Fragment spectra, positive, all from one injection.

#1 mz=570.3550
570.3531 | 12 = C30H53NO7P+ precursor; 509.2018 | 9; 371.2279 | 15; 286.9040 | 4; 259.0966 | 4 = C15H15O4+; 228.9731 | 7; 228.9608 | 6; 184.0733 | 100 = C5H15NO4P+; 177.1123 | 6; 167.9798 | 5; 139.9606 | 5; 133.0859 | 7; 90.0106 | 4; 89.0596 | 10; 72.9088 | 4
-> Ion C30H53NO7P+, likely [M+H]+ of C30H52NO7P; structure open. Class: Glycerophospholipids. This scan alone may not settle the call. (p = 0.78) The spectrum may be mixed. It comes off at 4.4 min. CE 23.

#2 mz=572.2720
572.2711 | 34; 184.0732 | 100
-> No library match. Tentative formulas, best first: C22H49NNaO10P2+ (100% of fragment height). The first would be C22H49NO10P2 as [M+Na]+. The spectrum may be mixed. It comes off at 4.4 min. CE 23.

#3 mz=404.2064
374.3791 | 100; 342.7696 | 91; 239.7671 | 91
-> Best ion formula, uncertain: C22H30NO6+. It comes off at 4.4 min. CE 23.

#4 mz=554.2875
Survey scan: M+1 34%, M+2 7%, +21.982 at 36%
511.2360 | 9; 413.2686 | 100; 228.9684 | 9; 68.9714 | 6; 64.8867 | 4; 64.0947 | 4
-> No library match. Tentative formulas, best first: C28H45NO8P+ (58% of fragment height). Losses from the precursor: C2H8NO4P to 413.2686. It comes off at 4.4 min. CE 23.

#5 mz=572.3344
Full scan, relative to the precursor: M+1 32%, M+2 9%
572.3334 | 15 = C29H51NO8P+ precursor; 184.0732 | 100 = C5H15NO4P+
-> Best ion formula, uncertain: C29H51NO8P+. This scan alone may not settle the call. (p = 0.71). It comes off at 4.4 min. CE 23.

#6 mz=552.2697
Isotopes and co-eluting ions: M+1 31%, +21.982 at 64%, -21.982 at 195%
552.2684 | 58 = C26H44NNaO8P+ precursor; 509.2264 | 100 = C24H39NaO8P+ (loss of C2H5N); 463.2224 | 14 = C23H37NaO6P+ (loss of C3H7NO2); 411.2504 | 48 = C24H36NaO4+; 228.9627 | 5; 164.0083 | 47 = C2H8NNaO4P+; 120.9661 | 6
-> Best ion formula, uncertain: C26H44NNaO8P+. It comes off at 4.4 min. CE 23.

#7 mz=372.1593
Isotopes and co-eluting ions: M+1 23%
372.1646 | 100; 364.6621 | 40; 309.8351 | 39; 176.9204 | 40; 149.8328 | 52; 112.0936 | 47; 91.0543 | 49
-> Best ion formula, uncertain: C24H22NO3+. This scan alone may not settle the call. It comes off at 4.5 min. CE 23.

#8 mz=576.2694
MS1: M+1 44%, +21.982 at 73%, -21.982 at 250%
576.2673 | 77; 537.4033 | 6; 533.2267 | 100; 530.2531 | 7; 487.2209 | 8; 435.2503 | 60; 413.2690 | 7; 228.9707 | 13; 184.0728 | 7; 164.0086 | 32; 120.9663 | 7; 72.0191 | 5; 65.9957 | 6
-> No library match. Formula: undetermined. Losses from the precursor: C2H8NO4P to 435.2503. It comes off at 4.5 min. CE 23.

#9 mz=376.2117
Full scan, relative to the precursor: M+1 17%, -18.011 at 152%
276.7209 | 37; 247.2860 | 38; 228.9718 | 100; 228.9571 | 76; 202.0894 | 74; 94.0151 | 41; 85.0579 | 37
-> Best ion formula, uncertain: C21H30NO5+. Another ion of the same compound would help confirm this. Some main peaks are unassigned, so the spectrum may be mixed. It comes off at 4.5 min. CE 23.

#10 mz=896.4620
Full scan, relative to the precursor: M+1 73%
807.4111 | 19; 637.3217 | 23 = C33H49O12+; 467.2292 | 10 = C27H33NO6+•; 395.2061 | 100 = C21H31O7+; 382.7110 | 4; 269.0015 | 4; 228.9688 | 6; 225.1121 | 97 = C12H17O4+; 209.2148 | 4; 192.9811 | 4; 171.1039 | 4; 155.1071 | 11 = C9H15O2+; 153.0913 | 6 = C9H13O2+
-> Ion C45H70NO17+, likely [M+NH4]+ of C45H66O17; structure open. Class: Carboxylic acids and derivatives. (p = 0.84). It comes off at 4.5 min. CE 23.

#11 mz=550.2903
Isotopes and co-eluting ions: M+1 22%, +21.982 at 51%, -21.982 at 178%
550.2911 | 81 = C27H46NNaO7P+ precursor; 507.2479 | 100 = C25H41NaO7P+ (loss of C2H5N); 409.2710 | 16 = C25H38NaO3+; 387.2902 | 15 = C25H39O3+; 228.9659 | 7; 202.0894 | 5; 164.0083 | 39 = C2H8NNaO4P+; 120.9661 | 10
-> Ion C27H46NNaO7P+, likely [M+Na]+ of C27H46NO7P; structure open. Class: Glycerophospholipids. (p = 0.98). It comes off at 4.5 min. CE 23.

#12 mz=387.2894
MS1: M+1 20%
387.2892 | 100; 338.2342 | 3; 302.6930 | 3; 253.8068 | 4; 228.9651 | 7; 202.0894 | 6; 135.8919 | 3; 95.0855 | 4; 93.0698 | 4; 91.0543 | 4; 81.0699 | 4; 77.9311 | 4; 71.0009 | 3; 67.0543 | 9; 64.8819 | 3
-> Best ion formula, uncertain: C25H39O3+. This scan alone may not settle the call. It comes off at 4.5 min. CE 23.

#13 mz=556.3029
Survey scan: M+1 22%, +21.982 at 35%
472.1797 | 12; 471.6785 | 27; 415.2836 | 100 = C26H39O4+; 371.2273 | 14; 236.2319 | 9; 228.9633 | 15; 177.1125 | 9; 133.1205 | 8; 133.0860 | 14; 132.1389 | 7 = C7H18NO+; 111.9886 | 8; 89.0598 | 11; 69.9505 | 7
-> Best ion formula, uncertain: C28H47NO8P+. Class: Glycerophospholipids. (p = 0.75). It comes off at 4.5 min. CE 23.

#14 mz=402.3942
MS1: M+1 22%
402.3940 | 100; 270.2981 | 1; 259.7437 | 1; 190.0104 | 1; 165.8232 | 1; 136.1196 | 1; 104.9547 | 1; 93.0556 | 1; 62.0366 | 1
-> Best ion formula, uncertain: C24H52NO3+. This scan alone may not settle the call. It comes off at 4.5 min. CE 23.

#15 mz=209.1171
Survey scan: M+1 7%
209.1171 | 100 = C12H17O3+ precursor; 135.0804 | 73 = C9H11O+ (loss of C3H6O2)
-> Ion C12H17O3+, likely [M+H]+ of C12H16O3; structure open. (p = 0.84). It comes off at 4.5 min. CE 23.

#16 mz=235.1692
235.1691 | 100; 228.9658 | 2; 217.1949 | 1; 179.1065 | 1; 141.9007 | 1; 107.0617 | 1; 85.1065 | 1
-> The ion is C15H23O2+. This scan alone may not settle the call. It comes off at 4.5 min. CE 23.

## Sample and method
Organism: Homo sapiens
MS platform: Thermo Orbitrap Exploris 240
Sample: treatment: mock infection; material: cultured fibroblast cells; strain: HFF-hTERT fibroblasts; time: 48 hours post infection; infection status: Uninfected; chromatography: Reversed phase; Phenomenex Kinetex C18 (100 x 2.1mm,2.6um)
Dataset: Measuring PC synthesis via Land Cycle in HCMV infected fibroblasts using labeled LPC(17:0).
